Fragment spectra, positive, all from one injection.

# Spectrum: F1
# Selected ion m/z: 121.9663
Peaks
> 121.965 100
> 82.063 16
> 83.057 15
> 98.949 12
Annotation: Likely inorganic or metal-containing ion. A better scan would help confirm this. Confidence 0.69. Eluted at 9.0 min.

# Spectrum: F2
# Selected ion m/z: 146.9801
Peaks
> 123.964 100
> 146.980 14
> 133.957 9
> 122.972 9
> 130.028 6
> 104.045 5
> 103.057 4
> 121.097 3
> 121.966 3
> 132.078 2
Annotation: Likely inorganic or metal-containing ion. Confidence 0.80. Eluted at 8.8 min.

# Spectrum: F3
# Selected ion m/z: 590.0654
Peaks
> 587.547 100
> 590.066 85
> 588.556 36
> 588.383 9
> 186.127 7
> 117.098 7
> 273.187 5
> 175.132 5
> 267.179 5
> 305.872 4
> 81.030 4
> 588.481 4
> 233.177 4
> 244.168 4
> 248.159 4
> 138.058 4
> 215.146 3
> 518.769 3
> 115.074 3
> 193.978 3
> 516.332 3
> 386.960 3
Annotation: Likely inorganic or metal-containing ion. A better scan would help confirm this. Confidence 0.78. Eluted at 8.8 min.

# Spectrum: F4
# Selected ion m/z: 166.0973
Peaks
> 166.098 100 [C8H12N3O+ (precursor)]
> 124.087 67 [C6H10N3+ (loss of C2H2O)]
> 125.076 5
> 107.061 3 [C6H7N2+ (loss of C2H5NO)]
> 148.086 3 [C8H10N3+ (loss of H2O)]
> 150.063 2
> 151.100 2
> 120.080 2
> 84.063 2
> 150.111 2
> 164.116 2
> 83.060 1
> 149.093 1
> 150.994 1
Annotation: Likely formula C8H11N3O ([M+H]+, ion C8H12N3O+). Confidence 0.83. Eluted at 9.1 min.

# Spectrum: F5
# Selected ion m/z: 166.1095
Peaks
> 124.087 100 [C6H10N3+ (loss of CH2N2)]
> 148.088 10
> 84.044 5
> 125.083 5 [C5H9N4+ (loss of C2H3N)]
> 123.076 4
> 85.075 3
> 124.042 3
> 121.046 3
> 126.844 3
> 140.108 3
> 149.098 3
> 107.062 3
> 85.040 2
> 123.978 2
> 138.115 2
Annotation: Likely formula C7H11N5 ([M+H]+, ion C7H12N5+). A better scan would help confirm this. Confidence 0.77. Eluted at 8.7 min.
Possible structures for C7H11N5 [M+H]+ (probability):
15% 2-(4,6-dimethylpyrimidin-2-yl)guanidine, Cc1cc(C)nc(N=C(N)N)n1
6% 2-(2,6-dimethylpyrimidin-4-yl)guanidine, Cc1cc(N=C(N)N)nc(C)n1
79% other

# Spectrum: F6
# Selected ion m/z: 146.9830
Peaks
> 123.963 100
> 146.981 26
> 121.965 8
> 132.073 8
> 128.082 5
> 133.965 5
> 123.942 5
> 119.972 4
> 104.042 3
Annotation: Likely inorganic or metal-containing ion. Confidence 0.80. Eluted at 8.7 min.

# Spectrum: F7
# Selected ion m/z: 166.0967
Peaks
> 166.097 100 [C8H12N3O+ (precursor)]
> 124.087 93 [C6H10N3+ (loss of C2H2O)]
> 125.074 13
> 148.087 7 [C8H10N3+ (loss of H2O)]
> 89.040 4
> 84.043 3
> 124.112 3
> 149.080 3
> 109.103 2
> 140.081 2
> 150.060 2
> 123.090 2
Annotation: Likely formula C8H11N3O ([M+H]+, ion C8H12N3O+). A better scan would help confirm this. Confidence 0.83. Eluted at 8.8 min.
Possible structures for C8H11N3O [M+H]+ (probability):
6% CC(=O)Nc1cnc(C)nc1C (in silico)
5% N-(2,5-dimethylpyrimidin-4-yl)acetamide, CC(=O)Nc1nc(C)ncc1C (in silico)
5% N-(4,6-dimethylpyrimidin-2-yl)acetamide, CC(=O)Nc1nc(C)cc(C)n1
5% 1-(4,6-dimethyl-1,3,5-triazin-2-yl)propan-2-one, CC(=O)Cc1nc(C)nc(C)n1
79% other

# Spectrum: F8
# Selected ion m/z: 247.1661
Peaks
> 124.087 100 [C6H10N3+]
> 247.170 20
> 206.141 15 [C10H16N5+ (loss of C2H3N)]
> 107.970 7
> 125.090 5
> 165.116 4
> 80.949 4
> 206.117 4
> 186.010 4
> 201.108 4
> 228.042 4
> 161.070 3
> 82.064 3
> 202.015 3
> 205.105 3
> 142.967 3
> 230.112 3
> 208.165 3
> 117.071 3
> 175.090 3
> 160.971 2
> 207.138 2
> 158.987 2
> 164.084 2
> 148.082 2
Annotation: Composition C12H19N6+; not identified further. A better scan would help confirm this. Confidence 0.97. Eluted at 8.7 min.

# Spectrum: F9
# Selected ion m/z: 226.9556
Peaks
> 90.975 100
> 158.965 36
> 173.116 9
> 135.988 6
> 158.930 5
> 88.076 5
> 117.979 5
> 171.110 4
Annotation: Likely inorganic or metal-containing ion. Confidence 0.80. Eluted at 9.0 min.

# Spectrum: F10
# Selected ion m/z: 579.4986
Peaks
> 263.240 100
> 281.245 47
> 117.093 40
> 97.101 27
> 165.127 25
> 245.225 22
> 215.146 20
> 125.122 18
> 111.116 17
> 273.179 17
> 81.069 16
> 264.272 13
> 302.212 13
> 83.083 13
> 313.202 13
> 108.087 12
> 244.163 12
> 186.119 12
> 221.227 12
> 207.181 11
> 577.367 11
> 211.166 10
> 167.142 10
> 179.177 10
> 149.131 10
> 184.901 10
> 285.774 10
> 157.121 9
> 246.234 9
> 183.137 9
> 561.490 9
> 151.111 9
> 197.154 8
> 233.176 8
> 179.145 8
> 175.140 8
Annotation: Ion formula probably C36H67O5+. Eluted at 8.8 min.

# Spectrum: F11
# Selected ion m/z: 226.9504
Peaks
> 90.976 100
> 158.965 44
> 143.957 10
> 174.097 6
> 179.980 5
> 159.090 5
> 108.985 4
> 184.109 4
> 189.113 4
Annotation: Probably not a sample metabolite as such: salt cluster ion, C3H3O6Na4+. A better scan would help confirm this. Confidence 0.93. Eluted at 9.1 min.

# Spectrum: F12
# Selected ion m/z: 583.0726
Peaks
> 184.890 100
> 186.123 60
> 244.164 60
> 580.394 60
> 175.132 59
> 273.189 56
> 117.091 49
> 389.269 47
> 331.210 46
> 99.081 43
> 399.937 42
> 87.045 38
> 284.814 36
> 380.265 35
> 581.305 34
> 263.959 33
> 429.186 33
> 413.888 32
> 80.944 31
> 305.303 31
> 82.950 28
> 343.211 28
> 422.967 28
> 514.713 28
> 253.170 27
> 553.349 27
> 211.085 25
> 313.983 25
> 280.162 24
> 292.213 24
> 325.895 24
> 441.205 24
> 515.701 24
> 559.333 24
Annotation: Likely inorganic or metal-containing ion. A better scan would help confirm this. Confidence 0.57. Eluted at 8.9 min.

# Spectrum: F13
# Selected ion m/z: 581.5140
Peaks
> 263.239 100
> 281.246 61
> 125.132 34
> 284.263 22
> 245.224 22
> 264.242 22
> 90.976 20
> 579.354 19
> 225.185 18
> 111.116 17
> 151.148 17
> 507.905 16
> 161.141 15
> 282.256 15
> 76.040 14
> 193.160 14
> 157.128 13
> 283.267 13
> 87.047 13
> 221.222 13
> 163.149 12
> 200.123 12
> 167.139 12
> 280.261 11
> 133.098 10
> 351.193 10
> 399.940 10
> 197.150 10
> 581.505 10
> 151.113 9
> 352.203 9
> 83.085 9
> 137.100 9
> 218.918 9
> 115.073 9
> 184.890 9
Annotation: Ion formula probably C36H69O5+. Eluted at 9.1 min.

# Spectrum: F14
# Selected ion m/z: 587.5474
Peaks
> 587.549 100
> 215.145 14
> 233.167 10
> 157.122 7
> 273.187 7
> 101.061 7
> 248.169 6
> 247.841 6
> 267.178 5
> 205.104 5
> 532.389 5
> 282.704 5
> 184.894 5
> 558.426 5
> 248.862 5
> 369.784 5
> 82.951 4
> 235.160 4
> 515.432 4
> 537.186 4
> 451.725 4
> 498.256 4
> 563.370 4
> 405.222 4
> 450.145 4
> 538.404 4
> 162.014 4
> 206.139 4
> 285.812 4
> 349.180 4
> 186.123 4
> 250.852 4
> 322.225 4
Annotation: Ion formula probably C36H72N2NaO2+. Another ion of the same compound would help confirm this. Eluted at 8.7 min.

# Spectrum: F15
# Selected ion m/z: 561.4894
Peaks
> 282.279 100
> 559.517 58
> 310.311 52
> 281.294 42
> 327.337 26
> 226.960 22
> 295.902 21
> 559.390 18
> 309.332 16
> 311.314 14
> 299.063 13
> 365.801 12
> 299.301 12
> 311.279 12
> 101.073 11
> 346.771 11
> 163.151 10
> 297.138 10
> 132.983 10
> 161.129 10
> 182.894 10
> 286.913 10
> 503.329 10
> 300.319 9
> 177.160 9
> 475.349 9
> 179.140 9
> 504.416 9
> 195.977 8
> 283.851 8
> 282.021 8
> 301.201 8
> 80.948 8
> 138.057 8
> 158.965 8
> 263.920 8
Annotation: Ion formula probably C36H65O4+. A better scan would help confirm this. Some main peaks are unassigned, so the spectrum may be mixed. Eluted at 8.8 min.

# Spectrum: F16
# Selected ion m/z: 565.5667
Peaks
> 282.281 100 [C18H36NO+]
> 310.312 100 [C20H40NO+]
> 565.569 96 [C36H73N2O2+ (precursor)]
> 327.339 23
> 309.331 18
> 283.279 18
> 311.313 15
> 299.308 13
> 281.298 11
> 328.342 7
> 300.310 6
> 563.374 6
> 283.247 5
> 184.888 5
> 226.957 4
> 301.308 3
> 550.433 3
> 563.305 3
> 85.101 3
> 186.121 3
> 247.839 3
> 261.100 3
> 281.230 3
> 331.155 3
> 244.070 2
> 281.081 2
> 488.384 2
> 90.978 2
> 99.075 2
> 329.342 2
> 370.957 2
> 396.868 2
> 430.911 2
> 437.070 2
> 445.270 2
> 282.237 2
Annotation: Likely N-[2-(hexadecanoylamino)ethyl]octadecanamide, CCCCCCCCCCCCCCCCCC(=O)NCCNC(=O)CCCCCCCCCCCCCCC or a close isomer (C36H72N2O2, [M+H]+). Class: Fatty Acyls. A better scan would help confirm this. Confidence 0.74. Eluted at 8.9 min.
Possible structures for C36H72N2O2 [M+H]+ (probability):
74% N-[2-(hexadecanoylamino)ethyl]octadecanamide, CCCCCCCCCCCCCCCCCC(=O)NCCNC(=O)CCCCCCCCCCCCCCC
26% other

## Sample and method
Species: Homo sapiens
Mass spectrometer: impact
Clinical group: healthy
Method: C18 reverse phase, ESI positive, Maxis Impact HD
Material: feces
Extract: ethanol-water (9:1)
Time: day 2
Study: Malawi Legume Study
MassIVE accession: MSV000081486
